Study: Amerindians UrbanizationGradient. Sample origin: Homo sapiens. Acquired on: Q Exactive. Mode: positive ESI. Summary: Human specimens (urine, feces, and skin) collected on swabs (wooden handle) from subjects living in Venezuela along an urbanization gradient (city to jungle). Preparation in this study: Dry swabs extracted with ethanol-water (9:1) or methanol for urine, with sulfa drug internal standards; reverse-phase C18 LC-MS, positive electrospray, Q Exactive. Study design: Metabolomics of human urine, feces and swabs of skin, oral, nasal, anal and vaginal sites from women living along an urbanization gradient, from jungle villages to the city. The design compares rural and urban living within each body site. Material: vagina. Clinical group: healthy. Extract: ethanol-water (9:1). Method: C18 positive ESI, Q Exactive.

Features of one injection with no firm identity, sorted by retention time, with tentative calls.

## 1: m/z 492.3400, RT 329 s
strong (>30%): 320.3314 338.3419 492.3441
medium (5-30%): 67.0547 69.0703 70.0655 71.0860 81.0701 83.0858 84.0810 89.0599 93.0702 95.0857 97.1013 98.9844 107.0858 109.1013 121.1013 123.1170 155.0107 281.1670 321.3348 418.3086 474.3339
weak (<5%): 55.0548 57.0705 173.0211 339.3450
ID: By mass alone: 123.1170 C9H15+, 109.1013 C8H13+, 107.0858 C8H11+, 97.1013 C7H13+, 95.0857 C7H11+, 93.0702 C7H9+, 89.0599 C4H9O2+, 84.0810 C5H10N+, 83.0858 C6H11+, 81.0701 C6H9+, 71.0860 C5H11+, 70.0655 C4H8N+, 69.0703 C5H9+, 67.0547 C5H7+.

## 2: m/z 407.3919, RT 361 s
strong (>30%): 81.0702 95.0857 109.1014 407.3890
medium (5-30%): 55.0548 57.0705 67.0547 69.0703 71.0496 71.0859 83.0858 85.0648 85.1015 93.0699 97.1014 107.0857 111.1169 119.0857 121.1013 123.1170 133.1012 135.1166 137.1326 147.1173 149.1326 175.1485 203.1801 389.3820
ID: By mass alone: 149.1326 C11H17+, 147.1173 C11H15+, 137.1326 C10H17+, 135.1166 C10H15+, 123.1170 C9H15+, 119.0857 C9H11+, 111.1169 C8H15+, 109.1014 C8H13+, 107.0857 C8H11+, 97.1014 C7H13+, 95.0857 C7H11+, 93.0699 C7H9+, 85.1015 C6H13+, 83.0858 C6H11+, 81.0702 C6H9+, 71.0859 C5H11+, 71.0496 C4H7O+, 69.0703 C5H9+, 67.0547 C5H7+, 57.0705 C4H9+, 55.0548 C4H7+.

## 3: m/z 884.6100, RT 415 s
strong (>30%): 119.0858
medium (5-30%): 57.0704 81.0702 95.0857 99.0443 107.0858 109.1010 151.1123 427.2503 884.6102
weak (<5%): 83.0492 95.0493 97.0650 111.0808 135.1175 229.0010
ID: Tentative composition C48H86NO13+. Estimated probability 0.58.
Annotated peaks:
- 57.0704 C4H9+
- 81.0702 C6H9+
- 83.0492 C5H7O+
- 95.0493 C6H7O+
- 95.0857 C7H11+
- 97.0650 C6H9O+
- 99.0443 C5H7O2+
- 107.0858 C8H11+
- 109.1010 C8H13+
- 111.0808 C7H11O+
- 119.0858 C9H11+
- 135.1175 C10H15+
- 151.1123 C10H15O+
- 427.2503 C26H35O5+
- 884.6102 C48H86NO13+ (precursor)
